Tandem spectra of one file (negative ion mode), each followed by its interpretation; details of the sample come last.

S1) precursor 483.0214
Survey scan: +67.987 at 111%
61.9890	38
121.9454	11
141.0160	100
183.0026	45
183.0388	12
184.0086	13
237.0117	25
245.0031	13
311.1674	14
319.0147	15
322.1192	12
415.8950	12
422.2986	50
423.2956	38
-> Unassigned. Retention time: 936 s. Collision energy 20.

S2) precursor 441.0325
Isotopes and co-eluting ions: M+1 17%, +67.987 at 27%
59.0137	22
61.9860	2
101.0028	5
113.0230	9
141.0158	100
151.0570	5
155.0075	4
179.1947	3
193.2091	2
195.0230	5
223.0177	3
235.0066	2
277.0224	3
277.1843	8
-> Likely magnesium adduct ion: MgC16H16NO10Cl-. Confidence 0.52. Retention time: 940 s. Collision energy 20.

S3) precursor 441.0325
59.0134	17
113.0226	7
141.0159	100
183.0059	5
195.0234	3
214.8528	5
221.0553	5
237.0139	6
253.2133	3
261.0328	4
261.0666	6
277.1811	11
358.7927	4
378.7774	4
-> Likely magnesium adduct ion: MgC16H16NO10Cl-. Confidence 0.52. Retention time: 971 s. Collision energy 20.

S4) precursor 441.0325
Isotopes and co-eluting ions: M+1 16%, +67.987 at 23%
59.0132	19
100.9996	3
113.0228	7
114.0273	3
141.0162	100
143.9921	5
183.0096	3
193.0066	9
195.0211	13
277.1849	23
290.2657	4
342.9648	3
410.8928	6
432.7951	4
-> Likely magnesium adduct ion: MgC16H16NO10Cl-. Confidence 0.52. Retention time: 999 s. Collision energy 20.

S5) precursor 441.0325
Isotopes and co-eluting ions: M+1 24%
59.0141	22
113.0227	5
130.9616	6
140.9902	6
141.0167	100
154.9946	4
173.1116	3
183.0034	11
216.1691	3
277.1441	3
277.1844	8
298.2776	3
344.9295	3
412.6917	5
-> Likely magnesium adduct ion: MgC16H16NO10Cl-. Confidence 0.52. Retention time: 966 s. Collision energy 20.

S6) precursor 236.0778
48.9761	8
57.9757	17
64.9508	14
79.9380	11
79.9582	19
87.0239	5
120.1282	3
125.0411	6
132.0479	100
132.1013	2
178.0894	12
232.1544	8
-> Candidate ion formulas, none certain: C9H18NO2S2- 0.43. Retention time: 973 s. Collision energy 20.

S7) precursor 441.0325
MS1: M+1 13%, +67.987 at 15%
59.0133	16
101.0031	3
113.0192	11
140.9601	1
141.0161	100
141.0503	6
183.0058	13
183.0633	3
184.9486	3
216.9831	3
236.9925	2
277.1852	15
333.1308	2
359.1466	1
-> Likely magnesium adduct ion: MgC16H16NO10Cl-. Confidence 0.52. Retention time: 1003 s. Collision energy 20.

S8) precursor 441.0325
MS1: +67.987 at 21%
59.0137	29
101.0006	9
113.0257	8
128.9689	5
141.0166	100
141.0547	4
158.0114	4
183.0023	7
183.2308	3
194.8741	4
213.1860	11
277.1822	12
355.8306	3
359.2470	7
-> Likely magnesium adduct ion: MgC16H16NO10Cl-. Confidence 0.52. Retention time: 991 s. Collision energy 20.

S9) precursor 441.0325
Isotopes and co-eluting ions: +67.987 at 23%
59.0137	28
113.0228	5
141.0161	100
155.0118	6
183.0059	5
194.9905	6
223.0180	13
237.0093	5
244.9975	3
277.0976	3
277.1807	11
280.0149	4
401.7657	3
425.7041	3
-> Low-mass fragments fit 59.0137 C2H3O2-. Retention time: 986 s. Collision energy 20.

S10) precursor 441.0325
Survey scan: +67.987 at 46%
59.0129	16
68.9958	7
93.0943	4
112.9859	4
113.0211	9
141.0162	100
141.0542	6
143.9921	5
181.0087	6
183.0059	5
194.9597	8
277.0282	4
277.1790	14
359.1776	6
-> Likely magnesium adduct ion: MgC16H16NO10Cl-. Confidence 0.52. Retention time: 944 s. Collision energy 20.

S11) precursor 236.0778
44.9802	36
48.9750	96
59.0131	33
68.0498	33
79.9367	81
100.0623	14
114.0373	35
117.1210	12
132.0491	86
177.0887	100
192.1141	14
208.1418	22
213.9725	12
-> Low-mass fragments fit 68.0498 C4H6N-, 59.0131 C2H3O2-. Retention time: 1007 s. Collision energy 20.

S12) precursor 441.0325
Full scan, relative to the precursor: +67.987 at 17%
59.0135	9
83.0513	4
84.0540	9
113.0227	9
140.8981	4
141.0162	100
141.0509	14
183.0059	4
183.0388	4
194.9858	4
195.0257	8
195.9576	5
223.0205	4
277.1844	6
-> Likely magnesium adduct ion: MgC16H16NO10Cl-. Confidence 0.52. Retention time: 936 s. Collision energy 20.

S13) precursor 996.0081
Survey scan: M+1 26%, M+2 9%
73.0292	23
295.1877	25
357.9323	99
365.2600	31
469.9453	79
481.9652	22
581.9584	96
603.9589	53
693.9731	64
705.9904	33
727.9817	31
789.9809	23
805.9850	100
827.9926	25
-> Low-mass fragments fit 73.0292 C3H5O2-. Retention time: 959 s. Collision energy 20.

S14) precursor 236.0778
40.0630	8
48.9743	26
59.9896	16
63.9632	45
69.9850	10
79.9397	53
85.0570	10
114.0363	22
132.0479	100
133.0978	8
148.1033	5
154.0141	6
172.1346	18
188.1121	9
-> No annotation. Retention time: 1012 s. Collision energy 20.

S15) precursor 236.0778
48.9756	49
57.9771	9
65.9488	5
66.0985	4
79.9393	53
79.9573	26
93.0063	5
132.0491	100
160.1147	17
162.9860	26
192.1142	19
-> Candidate ion formulas, none certain: C9H18NO2S2- 0.57. Top candidate: [M-H]- of C9H19NO2S2. If C9H18NO2S2-: peaks explained: 132.0491 C5H10NOS-, 48.9756 HOS-. Retention time: 965 s. Collision energy 20.

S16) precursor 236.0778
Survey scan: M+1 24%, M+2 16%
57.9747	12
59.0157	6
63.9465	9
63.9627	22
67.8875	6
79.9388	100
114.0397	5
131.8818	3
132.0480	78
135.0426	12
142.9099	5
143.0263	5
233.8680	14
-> Candidate ion formulas, none certain: C9H18NO2S2- 0.60. Top candidate: [M-H]- of C9H19NO2S2. If C9H18NO2S2-: fragments: 132.0480 C5H10NOS-, 57.9747 CNS-. Retention time: 982 s. Collision energy 20.

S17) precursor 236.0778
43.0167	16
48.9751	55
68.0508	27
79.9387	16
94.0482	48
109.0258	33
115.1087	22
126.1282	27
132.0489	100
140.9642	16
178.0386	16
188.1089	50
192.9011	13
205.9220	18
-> Low-mass fragments fit 68.0508 C4H6N-. Retention time: 948 s. Collision energy 20.

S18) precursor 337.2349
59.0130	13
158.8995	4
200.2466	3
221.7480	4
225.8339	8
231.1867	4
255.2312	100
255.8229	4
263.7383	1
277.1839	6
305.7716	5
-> Low-mass fragments fit 59.0130 C2H3O2-. Retention time: 950 s. Collision energy 20.

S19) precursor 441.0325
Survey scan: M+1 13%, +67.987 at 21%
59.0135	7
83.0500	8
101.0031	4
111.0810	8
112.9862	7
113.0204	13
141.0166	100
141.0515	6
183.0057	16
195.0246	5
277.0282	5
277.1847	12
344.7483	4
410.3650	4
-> Likely magnesium adduct ion: MgC16H16NO10Cl-. Confidence 0.52. Retention time: 953 s. Collision energy 20.

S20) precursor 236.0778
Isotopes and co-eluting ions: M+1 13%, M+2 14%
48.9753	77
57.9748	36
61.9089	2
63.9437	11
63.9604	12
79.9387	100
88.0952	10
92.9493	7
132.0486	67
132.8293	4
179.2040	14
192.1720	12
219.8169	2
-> Candidate ion formulas, none certain: C9H18NO2S2- 0.60. Top candidate: [M-H]- of C9H19NO2S2. If C9H18NO2S2-: main product ions: 132.0486 C5H10NOS-, 57.9748 CNS-, 48.9753 HOS-. Retention time: 944 s. Collision energy 20.

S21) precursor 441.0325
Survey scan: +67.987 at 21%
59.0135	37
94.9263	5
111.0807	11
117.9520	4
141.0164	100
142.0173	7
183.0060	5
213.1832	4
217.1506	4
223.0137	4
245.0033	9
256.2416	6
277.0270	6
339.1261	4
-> Low-mass fragments fit 59.0135 C2H3O2-. Retention time: 978 s. Collision energy 20.

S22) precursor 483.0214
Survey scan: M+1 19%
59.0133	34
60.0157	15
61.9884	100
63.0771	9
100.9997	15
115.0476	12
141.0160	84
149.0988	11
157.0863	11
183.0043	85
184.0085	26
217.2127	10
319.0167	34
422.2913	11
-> Low-mass fragments fit 59.0133 C2H3O2-. Retention time: 972 s. Collision energy 20.

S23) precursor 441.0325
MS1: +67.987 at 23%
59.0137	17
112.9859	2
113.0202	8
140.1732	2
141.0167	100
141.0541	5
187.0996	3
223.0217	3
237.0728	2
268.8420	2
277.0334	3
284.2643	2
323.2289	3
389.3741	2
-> Likely magnesium adduct ion: MgC16H16NO10Cl-. Confidence 0.52. Retention time: 974 s. Collision energy 20.

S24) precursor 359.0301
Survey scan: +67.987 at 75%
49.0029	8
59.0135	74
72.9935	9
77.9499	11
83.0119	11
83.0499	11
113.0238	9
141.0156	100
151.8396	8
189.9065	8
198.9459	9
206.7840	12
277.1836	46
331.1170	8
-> Low-mass fragments fit 113.0238 C5H5O3-, 83.0499 C5H7O-, 72.9935 C2HO3-, 59.0135 C2H3O2-. Retention time: 998 s. Collision energy 20.

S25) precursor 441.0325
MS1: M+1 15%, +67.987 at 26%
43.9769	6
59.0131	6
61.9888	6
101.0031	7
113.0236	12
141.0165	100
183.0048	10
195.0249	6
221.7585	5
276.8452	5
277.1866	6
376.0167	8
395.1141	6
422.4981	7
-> Likely magnesium adduct ion: MgC16H16NO10Cl-. Confidence 0.52. Retention time: 1007 s. Collision energy 20.

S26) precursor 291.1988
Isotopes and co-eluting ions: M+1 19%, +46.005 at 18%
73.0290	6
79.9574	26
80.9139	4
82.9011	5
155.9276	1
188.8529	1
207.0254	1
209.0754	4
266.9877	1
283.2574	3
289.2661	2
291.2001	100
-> Low-mass fragments fit 73.0290 C3H5O2-. Candidate ion formulas, none certain: C15H31O3S- 0.10. Retention time: 1001 s. Collision energy 20.

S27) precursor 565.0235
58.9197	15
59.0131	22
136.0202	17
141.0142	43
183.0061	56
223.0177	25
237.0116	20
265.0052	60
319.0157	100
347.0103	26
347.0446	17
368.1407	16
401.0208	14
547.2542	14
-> Low-mass fragments fit 59.0131 C2H3O2-. Retention time: 987 s. Collision energy 20.

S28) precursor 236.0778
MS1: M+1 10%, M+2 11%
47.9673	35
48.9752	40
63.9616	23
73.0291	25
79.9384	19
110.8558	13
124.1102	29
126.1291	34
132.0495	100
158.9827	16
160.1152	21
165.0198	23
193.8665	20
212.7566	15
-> Low-mass fragments fit 73.0291 C3H5O2-. Retention time: 994 s. Collision energy 20.

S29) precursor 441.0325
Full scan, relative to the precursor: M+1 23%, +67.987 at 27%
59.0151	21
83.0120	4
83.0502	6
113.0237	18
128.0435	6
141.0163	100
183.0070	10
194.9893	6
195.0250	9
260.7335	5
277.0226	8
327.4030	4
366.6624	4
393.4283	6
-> Likely magnesium adduct ion: MgC16H16NO10Cl-. Confidence 0.52. Retention time: 1013 s. Collision energy 20.

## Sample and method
Organism listed for the study: Mesocricetus auratus
Mass spectrometer: Agilent 6545 QTOF
This injection: chromatography: Reversed phase; Agilent InfinityLab Poroshell 120 EC-C18 (100 x 3mm,2.7um); material: Brain
Data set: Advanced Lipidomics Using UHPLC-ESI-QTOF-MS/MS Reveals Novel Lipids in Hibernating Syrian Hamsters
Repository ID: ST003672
